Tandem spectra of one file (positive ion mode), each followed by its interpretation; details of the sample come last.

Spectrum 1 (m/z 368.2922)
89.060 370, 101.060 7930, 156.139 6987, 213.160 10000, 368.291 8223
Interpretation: Tentative composition C20H38N3O3+. RT 4.1 min.
Annotated peaks: m/z 368.291 C20H38N3O3+ precursor; m/z 213.160 C11H21N2O2+ (loss of C9H17NO); m/z 156.139 C9H18NO+; m/z 101.060 C5H9O2+

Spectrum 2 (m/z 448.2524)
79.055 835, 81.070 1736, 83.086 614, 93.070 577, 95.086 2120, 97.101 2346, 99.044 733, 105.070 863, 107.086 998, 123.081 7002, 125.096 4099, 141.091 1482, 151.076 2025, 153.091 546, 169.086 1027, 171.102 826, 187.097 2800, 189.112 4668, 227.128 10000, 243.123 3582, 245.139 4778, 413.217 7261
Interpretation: Tentative composition C21H38NO9+. RT 4.1 min.
Annotated peaks: m/z 413.217 C21H33O8+ (loss of H2O + NH3); m/z 245.139 C12H21O5+; m/z 243.123 C12H19O5+; m/z 227.128 C12H19O4+; m/z 189.112 C9H17O4+; m/z 187.097 C9H15O4+; m/z 171.102 C9H15O3+; m/z 169.086 C9H13O3+; m/z 153.091 C9H13O2+; m/z 151.076 C9H11O2+; m/z 141.091 C8H13O2+; m/z 125.096 C8H13O+; m/z 123.081 C8H11O+; m/z 107.086 C8H11+; m/z 105.070 C8H9+; m/z 99.044 C5H7O2+; m/z 97.101 C7H13+; m/z 95.086 C7H11+; m/z 93.070 C7H9+; m/z 83.086 C6H11+; m/z 81.070 C6H9+; m/z 79.055 C6H7+

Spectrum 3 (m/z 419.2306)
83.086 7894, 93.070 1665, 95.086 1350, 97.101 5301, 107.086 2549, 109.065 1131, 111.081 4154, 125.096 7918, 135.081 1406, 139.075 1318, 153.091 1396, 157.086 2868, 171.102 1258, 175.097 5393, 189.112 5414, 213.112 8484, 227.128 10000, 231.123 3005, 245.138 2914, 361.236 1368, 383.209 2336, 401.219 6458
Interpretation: Neutral losses: H2O to 401.219, 2 H2O to 383.209. Fragments with one fitting formula: 171.102 C9H15O3+, 157.086 C8H13O3+, 153.091 C9H13O2+, 135.081 C9H11O+, 125.096 C8H13O+, 111.081 C7H11O+, 109.065 C7H9O+, 107.086 C8H11+, 97.101 C7H13+, 95.086 C7H11+, 93.070 C7H9+, 83.086 C6H11+. Candidate ion formulas, none certain: C21H31N4O5+ (100% of fragment height). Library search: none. RT 4.1 min.

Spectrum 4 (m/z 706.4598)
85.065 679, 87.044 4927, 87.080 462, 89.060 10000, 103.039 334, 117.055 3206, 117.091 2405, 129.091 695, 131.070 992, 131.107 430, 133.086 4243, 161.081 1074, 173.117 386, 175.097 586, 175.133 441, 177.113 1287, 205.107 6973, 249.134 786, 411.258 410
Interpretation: Fragments with one fitting formula: 161.081 C7H13O4+, 133.086 C6H13O3+, 131.070 C6H11O3+, 129.091 C7H13O2+, 117.091 C6H13O2+, 117.055 C5H9O3+, 89.060 C4H9O2+, 87.044 C4H7O2+, 85.065 C5H9O+. Possible markers: 133.086 (polyethylene glycol unit), 89.060 (polyethylene glycol unit). Candidate ion formulas, none certain: C32H68NO15+ (100% of fragment height). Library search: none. RT 4.2 min.

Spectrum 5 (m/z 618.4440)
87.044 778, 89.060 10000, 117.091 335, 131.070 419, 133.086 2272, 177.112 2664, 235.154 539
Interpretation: C29H64NO12+; most likely C29H60O12 as [M+NH4]+. No structure assigned. RT 4.2 min.
Chance of each structure for C29H60O12 [M+NH4]+: CC(CO)OCC(C)OCC(C)OCC(C)OCC(C)OCC(C)OCC(C)OCCOCCOCCOCCO (in silico), p=0.10; something else, p=0.90
Annotated peaks: m/z 235.154 C11H23O5+; m/z 177.112 C8H17O4+; m/z 133.086 C6H13O3+; m/z 131.070 C6H11O3+; m/z 89.060 C4H9O2+; m/z 87.044 C4H7O2+

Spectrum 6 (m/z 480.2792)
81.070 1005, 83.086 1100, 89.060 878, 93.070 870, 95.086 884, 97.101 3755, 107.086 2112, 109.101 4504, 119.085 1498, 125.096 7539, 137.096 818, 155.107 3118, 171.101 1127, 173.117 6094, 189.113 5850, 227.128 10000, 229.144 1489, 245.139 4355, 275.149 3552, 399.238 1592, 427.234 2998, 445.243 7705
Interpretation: Tentative composition C22H42NO10+. RT 4.1 min.
Annotated peaks: m/z 445.243 C22H37O9+ (loss of H2O + NH3); m/z 427.234 C22H35O8+ (loss of 2 H2O + NH3); m/z 399.238 C21H35O7+ (loss of CH7NO3); m/z 275.149 C13H23O6+; m/z 245.139 C12H21O5+; m/z 229.144 C12H21O4+; m/z 227.128 C12H19O4+; m/z 189.113 C9H17O4+; m/z 173.117 C9H17O3+; m/z 171.101 C9H15O3+; m/z 155.107 C9H15O2+; m/z 137.096 C9H13O+; m/z 125.096 C8H13O+; m/z 119.085 C9H11+; m/z 109.101 C8H13+; m/z 107.086 C8H11+; m/z 97.101 C7H13+; m/z 95.086 C7H11+; m/z 93.070 C7H9+; m/z 89.060 C4H9O2+; m/z 83.086 C6H11+; m/z 81.070 C6H9+

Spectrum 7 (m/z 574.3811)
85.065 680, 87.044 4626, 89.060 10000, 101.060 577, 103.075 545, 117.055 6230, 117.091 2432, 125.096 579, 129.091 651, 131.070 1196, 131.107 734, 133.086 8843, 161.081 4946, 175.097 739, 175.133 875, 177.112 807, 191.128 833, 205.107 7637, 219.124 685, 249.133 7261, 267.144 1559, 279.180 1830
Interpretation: C26H56NO12+; most likely C26H52O12 as [M+NH4]+. No structure assigned. RT 4.1 min.
Annotated peaks: m/z 279.180 C13H27O6+; m/z 267.144 C11H23O7+; m/z 249.133 C11H21O6+; m/z 219.124 C10H19O5+; m/z 205.107 C9H17O5+; m/z 191.128 C9H19O4+; m/z 177.112 C8H17O4+; m/z 175.133 C9H19O3+; m/z 175.097 C8H15O4+; m/z 161.081 C7H13O4+; m/z 133.086 C6H13O3+; m/z 131.107 C7H15O2+; m/z 131.070 C6H11O3+; m/z 129.091 C7H13O2+; m/z 125.096 C8H13O+; m/z 117.091 C6H13O2+; m/z 117.055 C5H9O3+; m/z 103.075 C5H11O2+; m/z 101.060 C5H9O2+; m/z 89.060 C4H9O2+; m/z 87.044 C4H7O2+; m/z 85.065 C5H9O+

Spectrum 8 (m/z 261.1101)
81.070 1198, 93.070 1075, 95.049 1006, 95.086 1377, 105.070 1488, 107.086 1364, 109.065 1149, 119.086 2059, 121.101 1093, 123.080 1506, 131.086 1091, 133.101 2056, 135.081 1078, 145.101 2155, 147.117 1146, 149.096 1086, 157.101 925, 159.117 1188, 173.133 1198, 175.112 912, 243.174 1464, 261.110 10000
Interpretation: C13H18NaO4+; most likely C13H18O4 as [M+Na]+. No structure assigned. RT 4.2 min.
Annotated peaks: m/z 261.110 C13H18NaO4+ precursor; m/z 175.112 C12H15O+ (loss of CH3NaO3); m/z 159.117 C12H15+ (loss of CH3NaO4); m/z 157.101 C12H13+ (loss of CH5NaO4); m/z 149.096 C10H13O+ (loss of C3H5NaO3); m/z 147.117 C11H15+ (loss of C2H3NaO4); m/z 145.101 C11H13+ (loss of C2H5NaO4); m/z 135.081 C9H11O+ (loss of C4H7NaO3); m/z 133.101 C10H13+ (loss of C3H5NaO4); m/z 131.086 C10H11+ (loss of C3H7NaO4); m/z 123.080 C8H11O+ (loss of C5H7NaO3); m/z 121.101 C9H13+ (loss of C4H5NaO4); m/z 119.086 C9H11+ (loss of C4H7NaO4); m/z 109.065 C7H9O+ (loss of C6H9NaO3); m/z 107.086 C8H11+ (loss of C5H7NaO4); m/z 105.070 C8H9+ (loss of C5H9NaO4); m/z 95.086 C7H11+ (loss of C6H7NaO4); m/z 95.049 C6H7O+ (loss of C7H11NaO3); m/z 93.070 C7H9+ (loss of C6H9NaO4); m/z 81.070 C6H9+ (loss of C7H9NaO4)

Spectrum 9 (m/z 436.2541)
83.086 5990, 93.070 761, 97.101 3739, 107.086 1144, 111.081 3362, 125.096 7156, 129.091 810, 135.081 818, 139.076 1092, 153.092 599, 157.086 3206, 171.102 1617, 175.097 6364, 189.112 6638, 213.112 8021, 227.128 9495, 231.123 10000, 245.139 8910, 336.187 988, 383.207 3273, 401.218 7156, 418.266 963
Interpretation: Tentative composition C20H38NO9+. RT 4.1 min.
Annotated peaks: m/z 401.218 C20H33O8+ (loss of H2O + NH3); m/z 383.207 C20H31O7+ (loss of 2 H2O + NH3); m/z 245.139 C12H21O5+ (loss of C8H17NO4); m/z 231.123 C11H19O5+; m/z 227.128 C12H19O4+; m/z 213.112 C11H17O4+; m/z 189.112 C9H17O4+; m/z 175.097 C8H15O4+; m/z 171.102 C9H15O3+; m/z 157.086 C8H13O3+; m/z 153.092 C9H13O2+; m/z 139.076 C8H11O2+; m/z 135.081 C9H11O+; m/z 129.091 C7H13O2+; m/z 125.096 C8H13O+; m/z 111.081 C7H11O+; m/z 107.086 C8H11+; m/z 97.101 C7H13+; m/z 93.070 C7H9+; m/z 83.086 C6H11+

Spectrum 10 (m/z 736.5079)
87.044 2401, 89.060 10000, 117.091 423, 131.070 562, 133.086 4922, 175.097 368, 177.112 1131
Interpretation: Fragments with one fitting formula: 133.086 C6H13O3+, 131.070 C6H11O3+, 89.060 C4H9O2+, 87.044 C4H7O2+. Possible markers: 133.086 (polyethylene glycol unit), 89.060 (polyethylene glycol unit). No confident formula. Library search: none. RT 4.1 min.

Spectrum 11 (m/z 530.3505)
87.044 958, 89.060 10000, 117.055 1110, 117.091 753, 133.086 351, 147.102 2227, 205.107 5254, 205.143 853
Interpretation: Tentative composition C28H52NO6S+. This spectrum alone may not be enough to confirm it. RT 4.1 min.
Chance of each structure for C28H48O6S [M+NH4]+: CCCCCCCCCCCCCCCCCCCC(=O)OCCc1ccc(OS(=O)(=O)O)cc1 (in silico), p=0.12; something else, p=0.88
Annotated peaks: m/z 205.107 C9H17O5+; m/z 147.102 C7H15O3+; m/z 117.091 C6H13O2+; m/z 117.055 C5H9O3+; m/z 87.044 C4H7O2+

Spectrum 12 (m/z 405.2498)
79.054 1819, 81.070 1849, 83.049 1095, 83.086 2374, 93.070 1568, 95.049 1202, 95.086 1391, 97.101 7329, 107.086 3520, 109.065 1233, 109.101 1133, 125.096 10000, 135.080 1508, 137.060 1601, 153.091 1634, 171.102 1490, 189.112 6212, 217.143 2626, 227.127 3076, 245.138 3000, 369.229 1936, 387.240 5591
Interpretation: Tentative composition C20H37O8+. RT 4.2 min.
Annotated peaks: m/z 245.138 C12H21O5+ (loss of C8H16O3); m/z 227.127 C12H19O4+ (loss of C8H18O4); m/z 217.143 C11H21O4+ (loss of C9H16O4); m/z 189.112 C9H17O4+; m/z 171.102 C9H15O3+; m/z 153.091 C9H13O2+; m/z 137.060 C8H9O2+; m/z 135.080 C9H11O+; m/z 125.096 C8H13O+; m/z 109.101 C8H13+; m/z 109.065 C7H9O+; m/z 107.086 C8H11+; m/z 97.101 C7H13+; m/z 95.086 C7H11+; m/z 95.049 C6H7O+; m/z 93.070 C7H9+; m/z 83.086 C6H11+; m/z 83.049 C5H7O+; m/z 81.070 C6H9+; m/z 79.054 C6H7+

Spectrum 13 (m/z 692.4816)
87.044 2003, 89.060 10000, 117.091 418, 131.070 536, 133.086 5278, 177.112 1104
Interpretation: Tentative composition C32H70NO14+. Class: Organooxygen compounds. RT 4.1 min.
Chance of each structure for C32H66O14 [M+NH4]+: CC(CO)OCC(C)OCC(C)OCC(C)OCC(C)OCC(C)OCCOCCOCCOCCOCCOCCOCCO (in silico), p=0.10; something else, p=0.90
Annotated peaks: m/z 177.112 C8H17O4+; m/z 133.086 C6H13O3+; m/z 131.070 C6H11O3+; m/z 117.091 C6H13O2+; m/z 89.060 C4H9O2+; m/z 87.044 C4H7O2+

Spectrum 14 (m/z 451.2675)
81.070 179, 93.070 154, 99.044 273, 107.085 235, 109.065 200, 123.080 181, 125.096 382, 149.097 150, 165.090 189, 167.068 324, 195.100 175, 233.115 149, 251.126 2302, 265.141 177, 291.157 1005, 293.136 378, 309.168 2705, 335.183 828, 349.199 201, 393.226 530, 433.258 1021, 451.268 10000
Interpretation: Tentative composition C23H40NaO7+. This spectrum alone may not be enough to confirm it. RT 4.1 min.
Annotated peaks: m/z 451.268 C23H40NaO7+ precursor; m/z 393.226 C20H34NaO6+ (loss of C3H6O); m/z 349.199 C18H30NaO5+ (loss of C5H10O2); m/z 335.183 C17H28NaO5+ (loss of C6H12O2); m/z 309.168 C15H26NaO5+ (loss of C8H14O2); m/z 293.136 C14H22NaO5+ (loss of C9H18O2); m/z 291.157 C15H24NaO4+ (loss of C8H16O3); m/z 265.141 C13H22NaO4+ (loss of C10H18O3); m/z 251.126 C12H20NaO4+; m/z 233.115 C12H18NaO3+; m/z 195.100 C9H16NaO3+; m/z 167.068 C7H12NaO3+; m/z 149.097 C10H13O+; m/z 125.096 C8H13O+; m/z 123.080 C8H11O+; m/z 109.065 C7H9O+; m/z 107.085 C8H11+; m/z 99.044 C5H7O2+; m/z 93.070 C7H9+; m/z 81.070 C6H9+

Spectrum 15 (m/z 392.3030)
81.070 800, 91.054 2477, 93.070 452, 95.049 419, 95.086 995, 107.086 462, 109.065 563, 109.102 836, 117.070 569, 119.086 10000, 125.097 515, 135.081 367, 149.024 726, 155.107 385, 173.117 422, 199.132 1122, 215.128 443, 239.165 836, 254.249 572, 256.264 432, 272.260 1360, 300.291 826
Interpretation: Fragments with one fitting formula: 125.097 C8H13O+, 119.086 C9H11+, 117.070 C9H9+, 109.102 C8H13+, 109.065 C7H9O+, 95.086 C7H11+, 91.054 C7H7+, 81.070 C6H9+. Possible markers: 91.054 (benzyl or tropylium). No confident formula. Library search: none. RT 4.2 min.

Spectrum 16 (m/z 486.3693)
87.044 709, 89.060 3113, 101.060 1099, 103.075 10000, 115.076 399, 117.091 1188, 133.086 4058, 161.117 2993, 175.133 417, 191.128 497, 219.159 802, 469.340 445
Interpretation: Fragments with one fitting formula: 161.117 C8H17O3+, 133.086 C6H13O3+, 117.091 C6H13O2+, 103.075 C5H11O2+, 101.060 C5H9O2+, 89.060 C4H9O2+, 87.044 C4H7O2+. Possible markers: 133.086 (polyethylene glycol unit), 89.060 (polyethylene glycol unit). No confident formula. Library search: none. RT 4.1 min.

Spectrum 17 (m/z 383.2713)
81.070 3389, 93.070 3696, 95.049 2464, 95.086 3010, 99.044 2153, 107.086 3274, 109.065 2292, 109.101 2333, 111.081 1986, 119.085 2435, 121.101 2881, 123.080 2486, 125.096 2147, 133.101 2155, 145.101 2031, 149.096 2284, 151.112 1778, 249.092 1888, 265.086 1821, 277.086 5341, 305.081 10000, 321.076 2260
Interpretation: Tentative composition C24H35N2O2+. This scan alone may not settle the call. RT 4.3 min.
Annotated peaks: m/z 151.112 C10H15O+; m/z 149.096 C10H13O+; m/z 145.101 C11H13+; m/z 133.101 C10H13+; m/z 125.096 C8H13O+; m/z 123.080 C8H11O+; m/z 121.101 C9H13+; m/z 119.085 C9H11+; m/z 111.081 C7H11O+; m/z 109.101 C8H13+; m/z 109.065 C7H9O+; m/z 107.086 C8H11+; m/z 99.044 C5H7O2+; m/z 95.086 C7H11+; m/z 95.049 C6H7O+; m/z 93.070 C7H9+; m/z 81.070 C6H9+

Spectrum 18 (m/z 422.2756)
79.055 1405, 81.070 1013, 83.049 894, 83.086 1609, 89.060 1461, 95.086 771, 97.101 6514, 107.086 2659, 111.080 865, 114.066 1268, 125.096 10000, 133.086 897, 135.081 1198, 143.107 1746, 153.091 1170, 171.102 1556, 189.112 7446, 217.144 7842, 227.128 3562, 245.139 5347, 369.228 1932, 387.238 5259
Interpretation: Tentative composition C20H40NO8+. RT 4.1 min.
Annotated peaks: m/z 387.238 C20H35O7+ (loss of H2O + NH3); m/z 369.228 C20H33O6+ (loss of 2 H2O + NH3); m/z 245.139 C12H21O5+ (loss of C8H19NO3); m/z 227.128 C12H19O4+ (loss of C8H21NO4); m/z 217.144 C11H21O4+; m/z 189.112 C9H17O4+; m/z 171.102 C9H15O3+; m/z 153.091 C9H13O2+; m/z 143.107 C8H15O2+; m/z 135.081 C9H11O+; m/z 133.086 C6H13O3+; m/z 125.096 C8H13O+; m/z 111.080 C7H11O+; m/z 107.086 C8H11+; m/z 97.101 C7H13+; m/z 95.086 C7H11+; m/z 89.060 C4H9O2+; m/z 83.086 C6H11+; m/z 83.049 C5H7O+; m/z 81.070 C6H9+; m/z 79.055 C6H7+

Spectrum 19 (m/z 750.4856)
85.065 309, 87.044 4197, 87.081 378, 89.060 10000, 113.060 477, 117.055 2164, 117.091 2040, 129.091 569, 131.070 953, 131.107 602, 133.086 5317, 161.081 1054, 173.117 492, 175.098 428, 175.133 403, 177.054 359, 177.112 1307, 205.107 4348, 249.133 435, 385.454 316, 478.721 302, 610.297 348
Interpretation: Candidate ion formulas, none certain: C34H72NO16+ (89% of fragment height). Top candidate: [M+NH4]+ of C34H68O16. Assuming C34H72NO16+: fragment formulas: 249.133 C11H21O6+, 205.107 C9H17O5+, 177.112 C8H17O4+, 175.133 C9H19O3+, 173.117 C9H17O3+, 161.081 C7H13O4+, 133.086 C6H13O3+, 131.107 C7H15O2+, 131.070 C6H11O3+, 129.091 C7H13O2+, 117.091 C6H13O2+, 117.055 C5H9O3+, 113.060 C6H9O2+, 89.060 C4H9O2+, 87.044 C4H7O2+. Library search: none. RT 4.3 min.

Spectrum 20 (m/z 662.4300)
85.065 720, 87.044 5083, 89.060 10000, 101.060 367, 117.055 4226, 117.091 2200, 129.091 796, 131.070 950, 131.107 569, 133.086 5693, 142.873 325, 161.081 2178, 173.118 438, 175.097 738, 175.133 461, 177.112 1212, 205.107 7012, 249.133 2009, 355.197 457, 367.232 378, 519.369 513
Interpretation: Tentative composition C30H64NO14+. This scan alone may not settle the call. RT 4.2 min.
Annotated peaks: m/z 355.197 C15H31O9+; m/z 249.133 C11H21O6+; m/z 205.107 C9H17O5+; m/z 177.112 C8H17O4+; m/z 175.133 C9H19O3+; m/z 175.097 C8H15O4+; m/z 173.118 C9H17O3+; m/z 161.081 C7H13O4+; m/z 133.086 C6H13O3+; m/z 131.107 C7H15O2+; m/z 131.070 C6H11O3+; m/z 129.091 C7H13O2+; m/z 117.091 C6H13O2+; m/z 117.055 C5H9O3+; m/z 89.060 C4H9O2+; m/z 87.044 C4H7O2+; m/z 85.065 C5H9O+

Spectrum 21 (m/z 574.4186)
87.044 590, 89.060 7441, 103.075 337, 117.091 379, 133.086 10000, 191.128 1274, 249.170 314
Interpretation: C27H60NO11+; most likely C27H56O11 as [M+NH4]+. No structure assigned. RT 4.2 min.
Chance of each structure for C27H56O11 [M+NH4]+: CC(CO)OCC(C)OCC(C)OCC(C)OCC(C)OCC(C)OCC(C)OCCOCCOCCO (in silico), p=0.14; something else, p=0.86
Annotated peaks: m/z 191.128 C9H19O4+; m/z 133.086 C6H13O3+; m/z 89.060 C4H9O2+; m/z 87.044 C4H7O2+

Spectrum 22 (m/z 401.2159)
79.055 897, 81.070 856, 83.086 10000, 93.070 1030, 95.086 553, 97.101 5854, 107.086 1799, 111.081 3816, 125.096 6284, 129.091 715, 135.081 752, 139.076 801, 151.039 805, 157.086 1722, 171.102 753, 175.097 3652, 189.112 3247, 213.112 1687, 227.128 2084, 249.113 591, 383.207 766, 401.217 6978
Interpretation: Tentative composition C20H33O8+. RT 4.1 min.
Annotated peaks: m/z 401.217 C20H33O8+ precursor; m/z 383.207 C20H31O7+ (loss of H2O); m/z 227.128 C12H19O4+ (loss of C8H14O4); m/z 213.112 C11H17O4+ (loss of C9H16O4); m/z 189.112 C9H17O4+; m/z 175.097 C8H15O4+; m/z 171.102 C9H15O3+; m/z 157.086 C8H13O3+; m/z 151.039 C8H7O3+; m/z 139.076 C8H11O2+; m/z 135.081 C9H11O+; m/z 129.091 C7H13O2+; m/z 125.096 C8H13O+; m/z 111.081 C7H11O+; m/z 107.086 C8H11+; m/z 97.101 C7H13+; m/z 95.086 C7H11+; m/z 93.070 C7H9+; m/z 83.086 C6H11+; m/z 81.070 C6H9+; m/z 79.055 C6H7+

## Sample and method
Study organism: Homo sapiens
MS platform: Q Exactive
Study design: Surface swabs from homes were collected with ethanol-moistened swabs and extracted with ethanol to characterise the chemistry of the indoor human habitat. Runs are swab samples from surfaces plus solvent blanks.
Material: surface swab
Setting: house
Extract: ethanol
Title: Homechem LCMS data
